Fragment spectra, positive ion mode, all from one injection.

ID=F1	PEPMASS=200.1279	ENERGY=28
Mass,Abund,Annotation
83.0858,16,C6H11+ (C4H7NO3 lost)
126.0912,100,C7H12NO+ (C3H6O2 lost)
200.1276,54,C10H18NO3+ precursor
C10H18NO3+; most likely C10H17NO3 as [M+H]+. No structure assigned. Confidence 0.96.

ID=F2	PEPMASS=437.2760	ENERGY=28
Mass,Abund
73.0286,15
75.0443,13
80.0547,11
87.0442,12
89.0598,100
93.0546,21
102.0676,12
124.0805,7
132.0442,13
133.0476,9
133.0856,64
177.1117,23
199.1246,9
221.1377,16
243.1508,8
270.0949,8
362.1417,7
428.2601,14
Small ions: 133.0856 C6H13O3+, 93.0546 C3H9O3+, 89.0598 C4H9O2+, 87.0442 C4H7O2+, 75.0443 C3H7O2+, 73.0286 C3H5O2+.

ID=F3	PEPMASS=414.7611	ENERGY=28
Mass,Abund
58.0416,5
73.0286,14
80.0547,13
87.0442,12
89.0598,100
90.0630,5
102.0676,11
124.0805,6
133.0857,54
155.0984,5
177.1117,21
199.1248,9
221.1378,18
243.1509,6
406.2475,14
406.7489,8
Small ions: 133.0857 C6H13O3+, 89.0598 C4H9O2+, 87.0442 C4H7O2+, 73.0286 C3H5O2+.

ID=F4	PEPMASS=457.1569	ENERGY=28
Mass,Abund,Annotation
89.0598,37,C4H9O2+
133.0856,19,C6H13O3+
457.1570,100,C21H26N2NaO8+ precursor
Ion formula probably C21H26N2NaO8+. Another ion of the same compound would help confirm this. Confidence 0.71.

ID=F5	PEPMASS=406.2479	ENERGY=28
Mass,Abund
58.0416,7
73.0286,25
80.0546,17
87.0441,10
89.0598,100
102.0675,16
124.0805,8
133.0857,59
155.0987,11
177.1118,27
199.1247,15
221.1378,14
Small ions: 133.0857 C6H13O3+, 89.0598 C4H9O2+, 87.0441 C4H7O2+, 73.0286 C3H5O2+.

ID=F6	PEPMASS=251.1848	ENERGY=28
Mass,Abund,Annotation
89.0598,100,C4H9O2+ (C8H18O3 lost)
133.0856,33,C6H13O3+ (C6H14O2 lost)
C12H27O5+; most likely C12H26O5 as [M+H]+. No structure assigned. Confidence 0.88.

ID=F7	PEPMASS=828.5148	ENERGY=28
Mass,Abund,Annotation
87.0442,20,C4H7O2+
89.0598,100,C4H9O2+
133.0857,44,C6H13O3+
177.1118,15,C8H17O4+
811.4871,15,C36H75O19+ (NH3 lost)
828.5140,18,C36H78NO19+ precursor
[M+NH4]+ of C36H74O19; best candidate, uncertain: OCCOCCOCCOCCOCCOCCOCCOCCOCCOCCOCCOCCOCCOCCOCCOCCOCCOCCO. Class: Organooxygen compounds. Confidence 0.69.
Candidates for C36H74O19 [M+NH4]+, with the chance of each: OCCOCCOCCOCCOCCOCCOCCOCCOCCOCCOCCOCCOCCOCCOCCOCCOCCOCCO 0.69 | something else 0.31

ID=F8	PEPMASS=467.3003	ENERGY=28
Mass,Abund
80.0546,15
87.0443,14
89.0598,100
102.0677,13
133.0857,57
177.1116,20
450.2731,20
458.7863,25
Neutral losses: NH3 to 450.2731. Small ions: 133.0857 C6H13O3+, 89.0598 C4H9O2+, 87.0443 C4H7O2+. Tentative formulas, best first: C26H43O7+ (score 0.46, explains 69%).

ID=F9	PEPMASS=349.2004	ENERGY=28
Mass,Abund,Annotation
295.1688,12,C20H23O2+ (3 H2O lost)
331.1895,100,C20H27O4+ (H2O lost)
332.1922,17,
349.2002,24,C20H29O5+ precursor
C20H29O5+; most likely C20H28O5 as [M+H]+. No structure assigned. Confidence 0.76.

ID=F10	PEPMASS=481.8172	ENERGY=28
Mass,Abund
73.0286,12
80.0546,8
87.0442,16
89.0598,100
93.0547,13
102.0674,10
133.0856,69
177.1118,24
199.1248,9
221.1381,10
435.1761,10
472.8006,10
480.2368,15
Small ions: 133.0856 C6H13O3+, 93.0547 C3H9O3+, 89.0598 C4H9O2+, 87.0442 C4H7O2+, 73.0286 C3H5O2+.

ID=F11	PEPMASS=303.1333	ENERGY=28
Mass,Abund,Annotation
229.1328,16,C14H17N2O+ (C2H2O3 lost)
257.1278,100,C15H17N2O2+ (CH2O2 lost)
258.1099,50,
285.1225,17,C16H17N2O3+ (H2O lost)
303.1333,46,C16H19N2O4+ precursor
C16H19N2O4+; most likely C16H18N2O4 as [M+H]+. No structure assigned. Confidence 0.89.

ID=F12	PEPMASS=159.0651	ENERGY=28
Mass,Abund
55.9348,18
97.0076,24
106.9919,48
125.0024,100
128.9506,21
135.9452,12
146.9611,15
Ion formula probably C7H11O4+. This spectrum alone may not be enough to confirm it. Much of the strong signal is not assigned to this ion.

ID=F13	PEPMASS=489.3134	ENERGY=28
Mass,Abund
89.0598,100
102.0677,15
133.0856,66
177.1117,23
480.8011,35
Small ions: 133.0856 C6H13O3+, 89.0598 C4H9O2+.

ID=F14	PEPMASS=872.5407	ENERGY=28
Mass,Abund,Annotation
87.0442,24,C4H7O2+
89.0598,100,C4H9O2+ (*CCOCCO)
131.0698,6,C6H11O3+
133.0856,56,C6H13O3+ (*CCOCCOCCO)
177.1117,17,C8H17O4+ (*CCOCCOCCOCCO)
855.5154,12,C38H79O20+ (NH3 lost)
856.5157,5,
872.5402,23,C38H82NO20+ precursor
Likely OCCOCCOCCOCCOCCOCCOCCOCCOCCOCCOCCOCCOCCOCCOCCOCCOCCOCCOCCO (C38H78O20, [M+NH4]+). Class: Organooxygen compounds. Confidence 0.73.
Candidates for C38H78O20 [M+NH4]+, with the chance of each: OCCOCCOCCOCCOCCOCCOCCOCCOCCOCCOCCOCCOCCOCCOCCOCCOCCOCCOCCO 0.73 | something else 0.27

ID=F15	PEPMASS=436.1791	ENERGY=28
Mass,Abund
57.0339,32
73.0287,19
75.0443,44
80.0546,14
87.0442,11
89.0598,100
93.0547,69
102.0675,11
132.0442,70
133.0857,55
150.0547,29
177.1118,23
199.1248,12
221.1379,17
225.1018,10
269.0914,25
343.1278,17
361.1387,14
Small ions: 133.0857 C6H13O3+, 93.0547 C3H9O3+, 89.0598 C4H9O2+, 87.0442 C4H7O2+, 75.0443 C3H7O2+, 73.0287 C3H5O2+, 57.0339 C3H5O+.
